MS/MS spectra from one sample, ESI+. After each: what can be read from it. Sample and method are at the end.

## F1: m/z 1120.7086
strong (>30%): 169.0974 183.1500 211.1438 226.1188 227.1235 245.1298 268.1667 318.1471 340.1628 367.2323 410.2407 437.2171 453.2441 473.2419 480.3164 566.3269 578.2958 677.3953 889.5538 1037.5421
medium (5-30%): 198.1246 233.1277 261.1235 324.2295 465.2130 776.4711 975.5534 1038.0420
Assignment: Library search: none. No confident formula. Fragments with one fitting formula: 169.0974 C8H13N2O2+. Retention time: 279 s.

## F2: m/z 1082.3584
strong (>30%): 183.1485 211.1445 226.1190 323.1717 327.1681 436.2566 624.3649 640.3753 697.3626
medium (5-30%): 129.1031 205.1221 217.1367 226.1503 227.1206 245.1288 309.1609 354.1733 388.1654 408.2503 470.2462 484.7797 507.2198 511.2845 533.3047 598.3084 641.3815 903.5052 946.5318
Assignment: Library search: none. No confident formula. Fragments with one fitting formula: 129.1031 C6H13N2O+. Retention time: 304 s.

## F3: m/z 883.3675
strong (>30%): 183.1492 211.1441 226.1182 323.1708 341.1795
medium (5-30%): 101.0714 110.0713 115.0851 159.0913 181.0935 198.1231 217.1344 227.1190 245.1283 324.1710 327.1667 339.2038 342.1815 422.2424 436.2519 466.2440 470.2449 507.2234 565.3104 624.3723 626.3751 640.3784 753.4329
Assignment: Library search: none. No confident formula. Fragments with one fitting formula: 159.0913 C10H11N2+, 101.0714 C4H9N2O+. Retention time: 307 s.

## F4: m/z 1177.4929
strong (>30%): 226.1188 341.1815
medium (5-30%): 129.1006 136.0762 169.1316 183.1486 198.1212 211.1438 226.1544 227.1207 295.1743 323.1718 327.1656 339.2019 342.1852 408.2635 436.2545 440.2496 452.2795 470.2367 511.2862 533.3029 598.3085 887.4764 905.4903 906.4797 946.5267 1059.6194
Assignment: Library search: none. No confident formula. Fragments with one fitting formula: 136.0762 C8H10NO+. Retention time: 306 s.

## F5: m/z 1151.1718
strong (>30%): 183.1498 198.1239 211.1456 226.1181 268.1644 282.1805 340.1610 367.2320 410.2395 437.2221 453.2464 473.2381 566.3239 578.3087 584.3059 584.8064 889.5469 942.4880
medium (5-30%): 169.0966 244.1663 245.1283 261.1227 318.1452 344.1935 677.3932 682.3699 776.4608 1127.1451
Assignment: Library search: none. No confident formula. Retention time: 288 s.

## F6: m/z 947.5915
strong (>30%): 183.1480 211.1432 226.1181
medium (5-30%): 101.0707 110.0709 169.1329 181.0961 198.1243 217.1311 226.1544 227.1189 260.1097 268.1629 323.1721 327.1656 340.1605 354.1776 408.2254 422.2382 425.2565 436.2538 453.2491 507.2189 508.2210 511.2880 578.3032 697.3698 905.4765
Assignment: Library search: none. No confident formula. Fragments with one fitting formula: 110.0709 C5H8N3+, 101.0707 C4H9N2O+. Retention time: 302 s.

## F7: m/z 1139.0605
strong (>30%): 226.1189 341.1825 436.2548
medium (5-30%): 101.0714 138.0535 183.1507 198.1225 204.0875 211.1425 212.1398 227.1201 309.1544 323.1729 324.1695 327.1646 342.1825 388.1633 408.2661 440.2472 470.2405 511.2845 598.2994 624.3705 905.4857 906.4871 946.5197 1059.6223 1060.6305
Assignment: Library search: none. No confident formula. Fragments with one fitting formula: 101.0714 C4H9N2O+. Retention time: 298 s.

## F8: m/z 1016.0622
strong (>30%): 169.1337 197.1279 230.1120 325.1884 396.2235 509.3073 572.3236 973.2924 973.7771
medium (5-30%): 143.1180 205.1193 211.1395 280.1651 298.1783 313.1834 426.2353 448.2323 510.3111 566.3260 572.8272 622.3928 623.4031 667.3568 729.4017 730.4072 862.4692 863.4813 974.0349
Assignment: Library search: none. No confident formula. Fragments with one fitting formula: 169.1337 C9H17N2O+, 143.1180 C7H15N2O+. Retention time: 275 s.

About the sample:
Organism: Homo sapiens
Mass spectrometer: maXis
Method: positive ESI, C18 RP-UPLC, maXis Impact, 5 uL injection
Extract: methanol-water (4:1)
Clinical group: healthy
Material: breast milk
Keywords: breast milk, GNPS, SEED CMI
MassIVE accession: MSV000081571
